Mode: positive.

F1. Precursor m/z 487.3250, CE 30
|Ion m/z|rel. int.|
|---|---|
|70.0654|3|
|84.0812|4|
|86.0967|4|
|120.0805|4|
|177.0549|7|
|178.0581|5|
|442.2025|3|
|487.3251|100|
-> Best ion formula, uncertain: C29H44NO5+. What was isolated is the M+1 isotope of that ion. Confidence 0.75. tR 685 s.

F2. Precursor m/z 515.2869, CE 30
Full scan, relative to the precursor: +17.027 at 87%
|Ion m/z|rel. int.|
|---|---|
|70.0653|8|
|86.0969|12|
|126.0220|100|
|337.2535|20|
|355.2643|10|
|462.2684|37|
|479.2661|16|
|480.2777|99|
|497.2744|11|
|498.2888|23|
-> Best ion formula, uncertain: C26H44NO7S+. What was isolated is the M+1 isotope of that ion. tR 727 s.

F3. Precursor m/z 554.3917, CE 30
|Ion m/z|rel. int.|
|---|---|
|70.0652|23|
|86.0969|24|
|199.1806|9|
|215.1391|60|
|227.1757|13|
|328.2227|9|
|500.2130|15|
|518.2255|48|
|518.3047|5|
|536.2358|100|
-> By mass alone: 86.0969 C5H12N+, 70.0652 C4H8N+. Commonly read as 86.0969 (leucine or isoleucine immonium), 70.0652 (proline immonium), though other structures fit. The spectrum may be mixed. tR 731 s.

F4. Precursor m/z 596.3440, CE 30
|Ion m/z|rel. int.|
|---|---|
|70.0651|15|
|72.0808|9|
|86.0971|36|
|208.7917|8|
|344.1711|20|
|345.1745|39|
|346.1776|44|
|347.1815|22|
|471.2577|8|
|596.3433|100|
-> By mass alone: 72.0808 C4H10N+, 70.0651 C4H8N+. Commonly read as 70.0651 (proline immonium), though other structures fit. tR 730 s.

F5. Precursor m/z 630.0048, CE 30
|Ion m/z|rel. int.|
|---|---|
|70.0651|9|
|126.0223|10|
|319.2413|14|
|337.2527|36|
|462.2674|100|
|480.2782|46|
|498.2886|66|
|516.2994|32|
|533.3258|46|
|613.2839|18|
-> By mass alone: 70.0651 C4H8N+. The spectrum may be mixed. tR 703 s.

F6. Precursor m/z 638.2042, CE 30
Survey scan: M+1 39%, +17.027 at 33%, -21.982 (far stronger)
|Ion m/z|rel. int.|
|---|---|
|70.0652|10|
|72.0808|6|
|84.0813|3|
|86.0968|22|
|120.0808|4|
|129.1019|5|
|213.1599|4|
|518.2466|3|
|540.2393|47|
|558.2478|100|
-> Losses from the precursor: SO3 to 558.2478. By mass alone: 129.1019 C6H13N2O+, 86.0968 C5H12N+, 72.0808 C4H10N+, 70.0652 C4H8N+. Commonly read as 86.0968 (leucine or isoleucine immonium), though other structures fit. tR 670 s.

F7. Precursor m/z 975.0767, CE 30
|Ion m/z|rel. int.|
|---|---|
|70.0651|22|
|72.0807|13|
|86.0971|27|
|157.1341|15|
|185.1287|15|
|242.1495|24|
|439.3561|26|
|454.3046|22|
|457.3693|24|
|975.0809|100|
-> By mass alone: 157.1341 C8H17N2O+, 72.0807 C4H10N+, 70.0651 C4H8N+. Commonly read as 70.0651 (proline immonium), though other structures fit. tR 698 s.

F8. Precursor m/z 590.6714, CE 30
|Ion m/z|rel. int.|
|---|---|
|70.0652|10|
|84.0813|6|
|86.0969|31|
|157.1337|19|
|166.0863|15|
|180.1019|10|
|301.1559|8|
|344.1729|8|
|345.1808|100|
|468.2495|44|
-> By mass alone: 157.1337 C8H17N2O+, 86.0969 C5H12N+, 84.0813 C5H10N+, 70.0652 C4H8N+. Commonly read as 86.0969 (leucine or isoleucine immonium), though other structures fit. The spectrum may be mixed. tR 708 s.

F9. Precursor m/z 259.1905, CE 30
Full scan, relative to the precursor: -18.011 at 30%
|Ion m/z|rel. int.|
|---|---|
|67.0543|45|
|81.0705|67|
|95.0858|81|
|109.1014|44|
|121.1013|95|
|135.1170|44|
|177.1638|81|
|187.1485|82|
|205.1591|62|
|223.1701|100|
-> Likely formula C14H26O4 ([M+H]+, ion C14H27O4+). Confidence 0.88. tR 695 s.
Assigned peaks: 67.0543 C5H7+ | 81.0705 C6H9+ | 95.0858 C7H11+ | 109.1014 C8H13+ | 121.1013 C9H13+ | 135.1170 C10H15+ | 177.1638 C13H21+ | 187.1485 C14H19+ | 205.1591 C14H21O+ | 223.1701 C14H23O2+

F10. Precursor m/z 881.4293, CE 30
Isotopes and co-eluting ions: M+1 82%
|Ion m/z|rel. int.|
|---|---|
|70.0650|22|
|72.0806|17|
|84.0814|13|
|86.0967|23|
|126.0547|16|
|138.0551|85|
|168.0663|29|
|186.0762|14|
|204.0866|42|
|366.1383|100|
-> By mass alone: 138.0551 C7H8NO2+, 126.0547 C6H8NO2+, 86.0967 C5H12N+, 84.0814 C5H10N+, 72.0806 C4H10N+, 70.0650 C4H8N+. Commonly read as 86.0967 (leucine or isoleucine immonium), 70.0650 (proline immonium), though other structures fit. tR 731 s.

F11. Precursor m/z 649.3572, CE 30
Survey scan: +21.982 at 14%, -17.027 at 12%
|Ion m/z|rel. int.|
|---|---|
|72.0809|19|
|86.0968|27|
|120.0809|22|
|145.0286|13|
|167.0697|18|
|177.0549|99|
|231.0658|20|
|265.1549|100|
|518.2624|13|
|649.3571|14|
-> By mass alone: 120.0809 C8H10N+, 86.0968 C5H12N+, 72.0809 C4H10N+. Commonly read as 120.0809 (phenylalanine immonium), 86.0968 (leucine or isoleucine immonium), though other structures fit. tR 683 s.

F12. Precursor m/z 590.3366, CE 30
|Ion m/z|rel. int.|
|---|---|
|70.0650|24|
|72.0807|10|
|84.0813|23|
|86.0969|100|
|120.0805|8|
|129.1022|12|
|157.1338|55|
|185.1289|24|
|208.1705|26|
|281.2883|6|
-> By mass alone: 157.1338 C8H17N2O+, 129.1022 C6H13N2O+, 120.0805 C8H10N+, 86.0969 C5H12N+, 84.0813 C5H10N+, 72.0807 C4H10N+, 70.0650 C4H8N+. Commonly read as 86.0969 (leucine or isoleucine immonium), 84.0813 (lysine or pipecolate immonium), 70.0650 (proline immonium), though other structures fit. The spectrum may be mixed. tR 707 s.

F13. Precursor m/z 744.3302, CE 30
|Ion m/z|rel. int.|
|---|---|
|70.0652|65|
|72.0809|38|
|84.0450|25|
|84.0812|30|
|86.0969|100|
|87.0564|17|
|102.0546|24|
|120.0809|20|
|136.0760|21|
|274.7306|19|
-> By mass alone: 136.0760 C8H10NO+, 120.0809 C8H10N+, 102.0546 C4H8NO2+, 86.0969 C5H12N+, 84.0812 C5H10N+, 84.0450 C4H6NO+, 72.0809 C4H10N+, 70.0652 C4H8N+. Commonly read as 136.0760 (tyrosine immonium), 120.0809 (phenylalanine immonium), 86.0969 (leucine or isoleucine immonium), though other structures fit. Tentative formulas, best first: C31H54NO19+ (score 0.43, explains 80%). tR 665 s.

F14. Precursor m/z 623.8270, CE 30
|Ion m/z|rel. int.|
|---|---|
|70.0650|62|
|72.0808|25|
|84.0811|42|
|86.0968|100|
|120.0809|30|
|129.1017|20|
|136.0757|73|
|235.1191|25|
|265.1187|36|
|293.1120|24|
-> By mass alone: 136.0757 C8H10NO+, 120.0809 C8H10N+, 86.0968 C5H12N+, 84.0811 C5H10N+, 72.0808 C4H10N+, 70.0650 C4H8N+. Commonly read as 136.0757 (tyrosine immonium), 120.0809 (phenylalanine immonium), 86.0968 (leucine or isoleucine immonium), though other structures fit. tR 664 s.

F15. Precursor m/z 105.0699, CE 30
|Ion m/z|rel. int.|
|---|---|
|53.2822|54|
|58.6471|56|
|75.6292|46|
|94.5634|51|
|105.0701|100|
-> Best ion formula, uncertain: C8H9+. Possibly formed in the source. Some main peaks are unassigned, so the spectrum may be mixed. tR 727 s.

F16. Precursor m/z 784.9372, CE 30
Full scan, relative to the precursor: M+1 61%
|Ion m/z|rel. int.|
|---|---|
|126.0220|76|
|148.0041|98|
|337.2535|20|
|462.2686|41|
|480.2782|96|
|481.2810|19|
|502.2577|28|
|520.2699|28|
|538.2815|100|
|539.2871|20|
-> Unknown. tR 729 s.

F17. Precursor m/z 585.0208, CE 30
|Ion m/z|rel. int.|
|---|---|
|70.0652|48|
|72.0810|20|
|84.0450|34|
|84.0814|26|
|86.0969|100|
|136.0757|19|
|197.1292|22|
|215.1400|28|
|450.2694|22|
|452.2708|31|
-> By mass alone: 136.0757 C8H10NO+, 86.0969 C5H12N+, 72.0810 C4H10N+, 70.0652 C4H8N+. Commonly read as 136.0757 (tyrosine immonium), 86.0969 (leucine or isoleucine immonium), 70.0652 (proline immonium), though other structures fit. The spectrum may be mixed. tR 688 s.

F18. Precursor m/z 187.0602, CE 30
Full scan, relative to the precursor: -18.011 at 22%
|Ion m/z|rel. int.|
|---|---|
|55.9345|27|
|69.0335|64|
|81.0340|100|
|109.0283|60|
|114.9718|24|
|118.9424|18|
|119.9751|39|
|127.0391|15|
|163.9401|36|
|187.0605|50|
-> Composition C8H11O5+; not identified further. This scan alone may not settle the call. Confidence 0.91. tR 684 s.
Structure candidates for C8H10O5 [M+H]+, most likely first: [(1R,5S,6S)-5,6-dihydroxy-4-oxocyclohex-2-en-1-yl] acetate, CC(=O)OC1C=CC(=O)C(O)C1O 13% | (7-hydroxy-3-oxo-2-oxabicyclo[2.2.1]heptan-6-yl) acetate, CC(=O)OC1CC2C(=O)OC1C2O 9% | (3-hydroxy-6-oxo-7-oxabicyclo[2.2.1]heptan-2-yl) acetate, CC(=O)OC1C2OC(CC2=O)C1O 8% | something else 70%
Assigned peaks: 69.0335 C4H5O+ | 81.0340 C5H5O+ | 109.0283 C6H5O2+ | 127.0391 C6H7O3+ | 187.0605 C8H11O5+ precursor

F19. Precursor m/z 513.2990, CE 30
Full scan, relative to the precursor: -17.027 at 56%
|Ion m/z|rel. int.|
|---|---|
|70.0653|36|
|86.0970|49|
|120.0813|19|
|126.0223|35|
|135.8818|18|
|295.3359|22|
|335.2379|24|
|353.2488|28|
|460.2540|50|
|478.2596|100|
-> Best ion formula, uncertain: C26H45N2O6S+. tR 687 s.

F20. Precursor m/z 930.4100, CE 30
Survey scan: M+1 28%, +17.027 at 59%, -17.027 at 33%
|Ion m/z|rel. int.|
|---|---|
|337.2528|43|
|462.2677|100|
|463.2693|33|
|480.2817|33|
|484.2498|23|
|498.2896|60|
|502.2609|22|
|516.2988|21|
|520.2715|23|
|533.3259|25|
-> Not annotated. tR 701 s.

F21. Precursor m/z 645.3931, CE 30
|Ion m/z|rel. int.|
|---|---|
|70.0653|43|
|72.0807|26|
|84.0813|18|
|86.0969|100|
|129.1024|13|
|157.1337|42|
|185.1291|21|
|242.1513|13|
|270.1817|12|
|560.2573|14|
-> By mass alone: 157.1337 C8H17N2O+, 129.1024 C6H13N2O+, 86.0969 C5H12N+, 84.0813 C5H10N+, 72.0807 C4H10N+, 70.0653 C4H8N+. Commonly read as 86.0969 (leucine or isoleucine immonium), 84.0813 (lysine or pipecolate immonium), 70.0653 (proline immonium), though other structures fit. Tentative formulas, best first: C27H57N4O13+ (score 0.29, explains 81%). The spectrum may be mixed. tR 706 s.

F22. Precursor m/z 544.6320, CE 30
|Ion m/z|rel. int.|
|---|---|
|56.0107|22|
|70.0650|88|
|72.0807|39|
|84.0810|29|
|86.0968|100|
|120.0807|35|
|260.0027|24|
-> By mass alone: 120.0807 C8H10N+, 86.0968 C5H12N+, 84.0810 C5H10N+, 72.0807 C4H10N+, 70.0650 C4H8N+. Commonly read as 120.0807 (phenylalanine immonium), 86.0968 (leucine or isoleucine immonium), 84.0810 (lysine or pipecolate immonium), though other structures fit. tR 700 s.

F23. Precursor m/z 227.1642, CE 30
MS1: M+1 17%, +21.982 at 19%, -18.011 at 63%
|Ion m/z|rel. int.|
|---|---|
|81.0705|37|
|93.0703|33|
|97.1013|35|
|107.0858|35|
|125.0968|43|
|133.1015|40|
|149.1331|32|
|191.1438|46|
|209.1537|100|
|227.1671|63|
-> Likely formula C13H22O3 ([M+H]+, ion C13H23O3+). Confidence 0.70. tR 717 s.
Assigned peaks: 81.0705 C6H9+ | 93.0703 C7H9+ | 97.1013 C7H13+ | 107.0858 C8H11+ | 125.0968 C8H13O+ | 133.1015 C10H13+ | 149.1331 C11H17+ | 191.1438 C13H19O+ | 209.1537 C13H21O2+

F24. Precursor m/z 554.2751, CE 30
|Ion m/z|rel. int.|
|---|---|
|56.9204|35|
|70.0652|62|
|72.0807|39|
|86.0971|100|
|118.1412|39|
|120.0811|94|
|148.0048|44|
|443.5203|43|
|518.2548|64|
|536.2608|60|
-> Best ion formula, uncertain: C26H45NNaO8S+. Another ion of the same compound would help confirm this. Confidence 0.72. tR 668 s.
Assigned peaks: 70.0652 C4H8N+ | 72.0807 C4H10N+ | 86.0971 C5H12N+ | 120.0811 C8H10N+ | 148.0048 C2H7NNaO3S+

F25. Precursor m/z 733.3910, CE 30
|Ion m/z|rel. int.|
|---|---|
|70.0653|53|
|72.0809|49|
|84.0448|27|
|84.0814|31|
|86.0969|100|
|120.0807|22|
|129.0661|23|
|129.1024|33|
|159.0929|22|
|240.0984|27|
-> By mass alone: 129.1024 C6H13N2O+, 129.0661 C5H9N2O2+, 120.0807 C8H10N+, 86.0969 C5H12N+, 84.0448 C4H6NO+, 72.0809 C4H10N+, 70.0653 C4H8N+. Commonly read as 120.0807 (phenylalanine immonium), 86.0969 (leucine or isoleucine immonium), 84.0448 (glutamate or glutamine fragment), though other structures fit. tR 664 s.

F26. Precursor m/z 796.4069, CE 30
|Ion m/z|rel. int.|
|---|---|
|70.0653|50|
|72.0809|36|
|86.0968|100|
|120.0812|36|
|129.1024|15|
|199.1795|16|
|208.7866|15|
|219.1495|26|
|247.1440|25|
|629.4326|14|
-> By mass alone: 129.1024 C6H13N2O+, 120.0812 C8H10N+, 86.0968 C5H12N+, 72.0809 C4H10N+, 70.0653 C4H8N+. Commonly read as 120.0812 (phenylalanine immonium), 86.0968 (leucine or isoleucine immonium), 70.0653 (proline immonium), though other structures fit. The spectrum may be mixed. tR 690 s.

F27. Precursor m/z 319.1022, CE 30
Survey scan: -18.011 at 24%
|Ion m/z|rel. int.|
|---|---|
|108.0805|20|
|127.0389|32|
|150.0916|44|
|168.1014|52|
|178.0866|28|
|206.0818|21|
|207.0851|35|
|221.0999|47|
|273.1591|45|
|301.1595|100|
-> Best ion formula, uncertain: C13H19O9+. Another ion of the same compound would help confirm this. Some main peaks are unassigned, so the spectrum may be mixed. tR 684 s.

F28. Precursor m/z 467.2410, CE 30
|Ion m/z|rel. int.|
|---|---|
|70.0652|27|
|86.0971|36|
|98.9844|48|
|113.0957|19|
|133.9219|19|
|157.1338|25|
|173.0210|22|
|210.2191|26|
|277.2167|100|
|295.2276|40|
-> By mass alone: 157.1338 C8H17N2O+, 113.0957 C7H13O+, 70.0652 C4H8N+. Commonly read as 70.0652 (proline immonium), though other structures fit. tR 719 s.

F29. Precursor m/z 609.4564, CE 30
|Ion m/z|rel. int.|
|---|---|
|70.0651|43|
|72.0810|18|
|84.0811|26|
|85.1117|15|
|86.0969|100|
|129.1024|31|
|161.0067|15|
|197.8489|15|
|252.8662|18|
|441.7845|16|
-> By mass alone: 129.1024 C6H13N2O+, 86.0969 C5H12N+, 84.0811 C5H10N+, 72.0810 C4H10N+, 70.0651 C4H8N+. Commonly read as 86.0969 (leucine or isoleucine immonium), 84.0811 (lysine or pipecolate immonium), 70.0651 (proline immonium), though other structures fit. tR 698 s.

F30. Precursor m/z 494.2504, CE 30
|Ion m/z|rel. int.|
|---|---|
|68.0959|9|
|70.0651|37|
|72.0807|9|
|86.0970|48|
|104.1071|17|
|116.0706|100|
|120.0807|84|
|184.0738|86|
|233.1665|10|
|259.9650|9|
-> By mass alone: 120.0807 C8H10N+, 116.0706 C5H10NO2+, 104.1071 C5H14NO+, 72.0807 C4H10N+, 70.0651 C4H8N+. Commonly read as 120.0807 (phenylalanine immonium), 104.1071 (choline), 70.0651 (proline immonium), though other structures fit. Tentative formulas, best first: C22H41NO9P+ (score 0.13, explains 78%). tR 696 s.

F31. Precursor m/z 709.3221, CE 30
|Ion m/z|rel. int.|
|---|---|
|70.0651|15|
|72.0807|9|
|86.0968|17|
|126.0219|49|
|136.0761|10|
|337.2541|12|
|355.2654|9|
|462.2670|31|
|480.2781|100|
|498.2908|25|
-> By mass alone: 136.0761 C8H10NO+, 86.0968 C5H12N+, 72.0807 C4H10N+, 70.0651 C4H8N+. Commonly read as 86.0968 (leucine or isoleucine immonium), 70.0651 (proline immonium), though other structures fit. tR 665 s.

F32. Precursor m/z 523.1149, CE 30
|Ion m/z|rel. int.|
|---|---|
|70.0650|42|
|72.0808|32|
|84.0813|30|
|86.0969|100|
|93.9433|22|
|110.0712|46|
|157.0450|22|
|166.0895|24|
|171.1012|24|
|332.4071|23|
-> By mass alone: 171.1012 C9H15O3+, 110.0712 C5H8N3+, 86.0969 C5H12N+, 84.0813 C5H10N+, 72.0808 C4H10N+, 70.0650 C4H8N+. Commonly read as 110.0712 (histidine immonium), 86.0969 (leucine or isoleucine immonium), 84.0813 (lysine or pipecolate immonium), though other structures fit. tR 707 s.

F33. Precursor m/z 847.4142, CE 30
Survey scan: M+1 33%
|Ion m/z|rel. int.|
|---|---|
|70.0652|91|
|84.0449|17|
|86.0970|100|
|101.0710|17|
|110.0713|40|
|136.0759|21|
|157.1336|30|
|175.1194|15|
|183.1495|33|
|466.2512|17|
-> By mass alone: 157.1336 C8H17N2O+, 136.0759 C8H10NO+, 110.0713 C5H8N3+, 101.0710 C4H9N2O+, 86.0970 C5H12N+, 84.0449 C4H6NO+, 70.0652 C4H8N+. Commonly read as 136.0759 (tyrosine immonium), 110.0713 (histidine immonium), 86.0970 (leucine or isoleucine immonium), though other structures fit. tR 728 s.

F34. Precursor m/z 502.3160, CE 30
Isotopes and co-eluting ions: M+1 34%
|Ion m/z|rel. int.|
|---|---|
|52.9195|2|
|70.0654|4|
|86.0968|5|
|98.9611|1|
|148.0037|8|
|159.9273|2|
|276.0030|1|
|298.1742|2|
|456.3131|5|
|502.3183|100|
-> Best ion formula, uncertain: C29H44NO6+. Confidence 0.51. tR 725 s.
Assigned peaks: 70.0654 C4H8N+ | 86.0968 C5H12N+ | 502.3183 C29H44NO6+ precursor

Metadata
Instrument: Thermo Q Exactive Orbitrap
Run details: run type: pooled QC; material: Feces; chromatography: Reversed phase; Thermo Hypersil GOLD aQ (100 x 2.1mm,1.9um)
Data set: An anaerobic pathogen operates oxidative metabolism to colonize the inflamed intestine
